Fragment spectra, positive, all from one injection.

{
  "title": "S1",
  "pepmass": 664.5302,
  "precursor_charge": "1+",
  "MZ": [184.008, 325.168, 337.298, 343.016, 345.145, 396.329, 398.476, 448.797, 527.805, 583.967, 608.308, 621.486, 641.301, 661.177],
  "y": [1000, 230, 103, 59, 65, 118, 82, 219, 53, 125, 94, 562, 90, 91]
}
Best ion formula, uncertain: C36H75NO7P+. This scan alone may not settle the call. Retention 2974 s.

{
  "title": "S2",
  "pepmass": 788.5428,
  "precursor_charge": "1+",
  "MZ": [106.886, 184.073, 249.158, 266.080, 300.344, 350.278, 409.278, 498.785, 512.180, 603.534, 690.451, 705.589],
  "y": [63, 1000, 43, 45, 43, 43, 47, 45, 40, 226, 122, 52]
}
Best ion formula, uncertain: C42H79NO10P+. Class: Glycerophospholipids. Retention 2901 s.
Peaks:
  184.073: C5H15NO4P+
  266.080: C16H12NO3+
  603.534: C39H71O4+
  690.451: C39H65NO7P+

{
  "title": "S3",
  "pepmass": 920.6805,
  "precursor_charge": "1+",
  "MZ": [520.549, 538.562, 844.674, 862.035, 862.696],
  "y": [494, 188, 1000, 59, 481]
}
Best ion formula, uncertain: C48H94N3O13+. This scan alone may not settle the call. Retention 2881 s.

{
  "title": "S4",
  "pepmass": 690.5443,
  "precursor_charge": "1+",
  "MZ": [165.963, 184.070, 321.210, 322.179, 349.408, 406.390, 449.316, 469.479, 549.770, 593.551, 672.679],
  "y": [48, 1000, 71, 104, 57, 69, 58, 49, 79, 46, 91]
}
Ion formula C38H77NO7P+; adduct and structure open. Retention 2953 s.

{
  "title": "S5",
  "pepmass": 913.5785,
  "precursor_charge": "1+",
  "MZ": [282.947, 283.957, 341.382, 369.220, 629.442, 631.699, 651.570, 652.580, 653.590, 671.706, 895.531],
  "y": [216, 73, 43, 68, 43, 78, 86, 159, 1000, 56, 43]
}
Best ion formula, uncertain: C49H86O13P+. This scan alone may not settle the call. Retention 2943 s.

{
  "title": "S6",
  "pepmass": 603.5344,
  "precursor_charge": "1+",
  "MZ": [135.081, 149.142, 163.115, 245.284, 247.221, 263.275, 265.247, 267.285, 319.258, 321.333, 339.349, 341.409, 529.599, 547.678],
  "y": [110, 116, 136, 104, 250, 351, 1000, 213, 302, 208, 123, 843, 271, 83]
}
Ion formula C39H71O4+; adduct and structure open. This scan alone may not settle the call. Retention 2907 s.

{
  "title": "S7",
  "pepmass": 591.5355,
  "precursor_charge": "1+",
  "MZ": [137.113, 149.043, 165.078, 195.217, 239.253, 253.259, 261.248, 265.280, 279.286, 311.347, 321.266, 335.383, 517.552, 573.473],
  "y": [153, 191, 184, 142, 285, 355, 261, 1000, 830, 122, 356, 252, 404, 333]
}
Ion formula C38H71O4+; adduct and structure open. This scan alone may not settle the call. Retention 2872 s.

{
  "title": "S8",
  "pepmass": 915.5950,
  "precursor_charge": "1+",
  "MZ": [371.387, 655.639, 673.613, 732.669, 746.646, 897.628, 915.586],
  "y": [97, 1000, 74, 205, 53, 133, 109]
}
Ion C49H88O13P+, likely [M+H]+ of C49H87O13P; structure open. Class: Glycerophospholipids. This scan alone may not settle the call. Retention 2998 s.
Peaks:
  655.639: C45H83O2+
  673.613: C44H81O4+
  915.586: precursor

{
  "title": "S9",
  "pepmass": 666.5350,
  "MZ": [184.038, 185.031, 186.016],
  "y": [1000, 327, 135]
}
Best ion formula, uncertain: C36H75NO7P+. What was isolated is the M+2 isotope of that ion. Retention 2872 s.

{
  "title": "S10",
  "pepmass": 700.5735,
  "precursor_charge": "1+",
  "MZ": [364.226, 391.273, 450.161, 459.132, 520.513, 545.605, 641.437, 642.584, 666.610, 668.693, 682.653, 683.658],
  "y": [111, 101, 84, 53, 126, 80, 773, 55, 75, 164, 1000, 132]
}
Best ion formula, uncertain: C40H78NO8+. Much of the strong signal is not assigned to this ion. Retention 2999 s.

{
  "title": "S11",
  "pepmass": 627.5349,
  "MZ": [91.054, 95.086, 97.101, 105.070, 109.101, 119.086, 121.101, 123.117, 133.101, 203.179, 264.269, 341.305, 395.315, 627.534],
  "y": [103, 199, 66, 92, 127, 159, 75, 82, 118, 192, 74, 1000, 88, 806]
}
Best ion formula, uncertain: C41H71O4+. Retention 2928 s.
Peaks:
  91.054: C7H7+
  95.086: C7H11+
  97.101: C7H13+
  105.070: C8H9+
  109.101: C8H13+
  119.086: C9H11+
  121.101: C9H13+
  123.117: C9H15+
  133.101: C10H13+
  203.179: C15H23+
  341.305: C21H41O3+
  395.315: C24H43O4+
  627.534: precursor

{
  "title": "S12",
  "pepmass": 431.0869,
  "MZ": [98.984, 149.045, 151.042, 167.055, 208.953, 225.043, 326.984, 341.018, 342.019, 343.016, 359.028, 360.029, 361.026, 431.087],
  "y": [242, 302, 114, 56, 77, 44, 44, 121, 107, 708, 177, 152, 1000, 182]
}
Reads as metal adduct ion. Retention 2864 s.

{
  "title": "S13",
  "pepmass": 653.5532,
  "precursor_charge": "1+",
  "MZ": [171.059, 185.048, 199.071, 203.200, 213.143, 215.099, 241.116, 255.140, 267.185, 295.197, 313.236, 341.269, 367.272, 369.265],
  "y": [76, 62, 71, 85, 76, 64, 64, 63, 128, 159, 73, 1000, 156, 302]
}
Ion formula C43H73O4+; adduct and structure open. Class: Glycerolipids. This scan alone may not settle the call. Retention 2935 s.
Peaks:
  341.269: C20H37O4+

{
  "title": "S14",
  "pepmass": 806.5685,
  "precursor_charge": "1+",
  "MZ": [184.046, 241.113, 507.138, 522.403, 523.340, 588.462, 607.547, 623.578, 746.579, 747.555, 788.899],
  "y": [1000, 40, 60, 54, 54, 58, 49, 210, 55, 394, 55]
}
Best ion formula, uncertain: C46H81NO8P+. This scan alone may not settle the call. Retention 2957 s.

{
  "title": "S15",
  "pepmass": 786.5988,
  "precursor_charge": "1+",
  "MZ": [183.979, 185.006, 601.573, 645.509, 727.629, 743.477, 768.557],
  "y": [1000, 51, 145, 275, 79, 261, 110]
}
Best ion formula, uncertain: C44H85NO8P+. This scan alone may not settle the call. Retention 2965 s.

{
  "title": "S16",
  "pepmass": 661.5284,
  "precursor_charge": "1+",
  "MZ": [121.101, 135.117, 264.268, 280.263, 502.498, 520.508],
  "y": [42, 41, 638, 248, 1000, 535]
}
Probably PE-Cer 34:1;O2, C36H73N2O6P, as [M+H]+. Retention 2954 s.
Peaks:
  121.101: C9H13+
  135.117: C10H15+
  264.268: C18H34N+
  280.263: C18H34NO+
  502.498: C34H64NO+
  520.508: C34H66NO2+

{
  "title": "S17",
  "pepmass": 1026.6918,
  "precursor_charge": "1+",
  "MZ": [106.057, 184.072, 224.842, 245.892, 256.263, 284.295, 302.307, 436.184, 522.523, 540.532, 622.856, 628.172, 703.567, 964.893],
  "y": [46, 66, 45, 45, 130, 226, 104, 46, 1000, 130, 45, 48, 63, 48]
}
Best ion formula, uncertain: C52H100NO18+. This scan alone may not settle the call. Much of the strong signal is not assigned to this ion. Retention 2911 s.

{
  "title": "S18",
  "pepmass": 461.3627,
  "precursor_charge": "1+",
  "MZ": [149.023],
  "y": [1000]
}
Best ion formula, uncertain: C29H49O4+. Retention 2987 s.
Peaks:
  149.023: C8H5O3+
Possible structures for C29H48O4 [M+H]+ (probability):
  1-O-decyl 2-O-undecyl benzene-1,2-dicarboxylate, CCCCCCCCCCCOC(=O)c1ccccc1C(=O)OCCCCCCCCCC: 22%
  1-O-decyl 2-O-(9-methyldecyl) benzene-1,2-dicarboxylate, CCCCCCCCCCOC(=O)c1ccccc1C(=O)OCCCCCCCCC(C)C: 9%
  2-O-(8-methylnonyl) 1-O-undecyl benzene-1,2-dicarboxylate, CCCCCCCCCCCOC(=O)c1ccccc1C(=O)OCCCCCCCC(C)C: 6%
  CCCCCCCCCCCCCCOC(=O)c1ccccc1C(=O)OC(C)CCC(C)C: 4%
  other: 59%

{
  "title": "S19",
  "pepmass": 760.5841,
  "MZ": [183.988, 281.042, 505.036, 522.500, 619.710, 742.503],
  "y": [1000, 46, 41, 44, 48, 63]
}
Best ion formula, uncertain: C42H83NO8P+. Retention 2921 s.

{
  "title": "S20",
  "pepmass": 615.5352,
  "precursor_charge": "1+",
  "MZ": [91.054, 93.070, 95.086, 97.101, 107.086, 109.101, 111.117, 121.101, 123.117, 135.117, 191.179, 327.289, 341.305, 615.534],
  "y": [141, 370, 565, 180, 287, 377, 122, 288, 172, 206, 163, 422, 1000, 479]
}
Best ion formula, uncertain: C40H71O4+. Retention 2870 s.
Peaks:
  91.054: C7H7+
  93.070: C7H9+
  95.086: C7H11+
  97.101: C7H13+
  107.086: C8H11+
  109.101: C8H13+
  111.117: C8H15+
  121.101: C9H13+
  123.117: C9H15+
  135.117: C10H15+
  191.179: C14H23+
  327.289: C20H39O3+
  341.305: C21H41O3+
  615.534: precursor

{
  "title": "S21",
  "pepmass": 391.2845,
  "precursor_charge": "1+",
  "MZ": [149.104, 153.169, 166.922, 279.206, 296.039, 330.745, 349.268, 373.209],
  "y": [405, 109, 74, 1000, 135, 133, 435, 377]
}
Best ion formula, uncertain: C24H39O4+. This scan alone may not settle the call. Much of the strong signal is not assigned to this ion. Retention 2944 s.

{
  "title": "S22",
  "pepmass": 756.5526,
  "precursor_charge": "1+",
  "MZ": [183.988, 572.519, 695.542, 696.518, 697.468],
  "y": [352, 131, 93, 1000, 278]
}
Best ion formula, uncertain: C40H80NNaO8P+. Much of the strong signal is not assigned to this ion. Retention 3005 s.

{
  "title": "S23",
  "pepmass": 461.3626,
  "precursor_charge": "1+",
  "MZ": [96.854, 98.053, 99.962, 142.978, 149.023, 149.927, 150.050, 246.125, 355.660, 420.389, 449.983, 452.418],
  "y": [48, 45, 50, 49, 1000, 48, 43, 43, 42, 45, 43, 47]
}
Best ion formula, uncertain: C29H49O4+. Retention 2926 s.
Peaks:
  149.023: C8H5O3+
Possible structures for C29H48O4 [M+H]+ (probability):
  1-O-decyl 2-O-undecyl benzene-1,2-dicarboxylate, CCCCCCCCCCCOC(=O)c1ccccc1C(=O)OCCCCCCCCCC: 19%
  1-O-decyl 2-O-(9-methyldecyl) benzene-1,2-dicarboxylate, CCCCCCCCCCOC(=O)c1ccccc1C(=O)OCCCCCCCCC(C)C: 9%
  2-O-(8-methylnonyl) 1-O-undecyl benzene-1,2-dicarboxylate, CCCCCCCCCCCOC(=O)c1ccccc1C(=O)OCCCCCCCC(C)C: 5%
  CCCCCCCCCCCCCCOC(=O)c1ccccc1C(=O)OC(C)CCC(C)C: 3%
  other: 64%

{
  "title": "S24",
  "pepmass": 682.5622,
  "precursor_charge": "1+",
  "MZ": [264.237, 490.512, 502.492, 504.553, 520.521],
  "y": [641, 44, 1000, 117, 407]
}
Ion formula C40H76NO7+; adduct and structure open. This scan alone may not settle the call. Retention 3002 s.

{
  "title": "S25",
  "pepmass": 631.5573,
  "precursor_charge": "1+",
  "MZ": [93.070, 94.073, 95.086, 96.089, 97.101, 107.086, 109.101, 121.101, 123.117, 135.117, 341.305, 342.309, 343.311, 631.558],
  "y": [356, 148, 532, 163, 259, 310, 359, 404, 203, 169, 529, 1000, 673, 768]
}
Fragments with one fitting formula: 135.117 C10H15+, 123.117 C9H15+, 121.101 C9H13+, 109.101 C8H13+, 107.086 C8H11+, 97.101 C7H13+, 95.086 C7H11+, 93.070 C7H9+. Retention 3002 s.

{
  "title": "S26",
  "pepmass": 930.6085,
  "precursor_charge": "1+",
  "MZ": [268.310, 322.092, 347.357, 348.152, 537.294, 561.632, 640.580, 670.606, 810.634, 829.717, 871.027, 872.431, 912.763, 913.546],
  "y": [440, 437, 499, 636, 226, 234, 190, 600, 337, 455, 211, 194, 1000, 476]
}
Best ion formula, uncertain: C49H89NO13P+. This ion alone may not settle the call. Retention 2934 s.

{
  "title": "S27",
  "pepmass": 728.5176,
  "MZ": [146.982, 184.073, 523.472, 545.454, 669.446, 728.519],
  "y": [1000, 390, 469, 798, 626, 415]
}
Ion C38H76NNaO8P+, likely [M+Na]+ of C38H76NO8P; structure open. Retention 2959 s.
Peaks:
  146.982: C2H5NaO4P+
  523.472: C33H63O4+
  545.454: C33H62NaO4+
  669.446: C35H67NaO8P+
  728.519: precursor

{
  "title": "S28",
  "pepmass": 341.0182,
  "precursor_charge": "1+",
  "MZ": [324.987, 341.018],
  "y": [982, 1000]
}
Ranked ion formulas (unconfirmed): C14H14ClN2O2S2+ (score 0.47, explains 93%); C10H13O11S+ (score 0.14, explains 93%). Retention 2859 s.

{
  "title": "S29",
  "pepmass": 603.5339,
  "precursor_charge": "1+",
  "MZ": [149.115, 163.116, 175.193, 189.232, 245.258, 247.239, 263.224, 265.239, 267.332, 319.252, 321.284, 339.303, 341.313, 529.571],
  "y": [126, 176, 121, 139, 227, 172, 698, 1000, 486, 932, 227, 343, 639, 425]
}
Ion formula C39H71O4+; adduct and structure open. This scan alone may not settle the call. Retention 2971 s.

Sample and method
Species: Homo sapiens
Mass spectrometer: LTQ Orbitrap Velos
Study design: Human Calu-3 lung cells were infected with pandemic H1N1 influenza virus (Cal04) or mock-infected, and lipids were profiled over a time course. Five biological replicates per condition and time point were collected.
Strain: Calu-3
Extract: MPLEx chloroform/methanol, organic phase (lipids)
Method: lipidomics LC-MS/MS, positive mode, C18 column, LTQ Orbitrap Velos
Material: cultured lung cells, lipid extract
Treatment: mock infection
Time: 36 h
Dataset: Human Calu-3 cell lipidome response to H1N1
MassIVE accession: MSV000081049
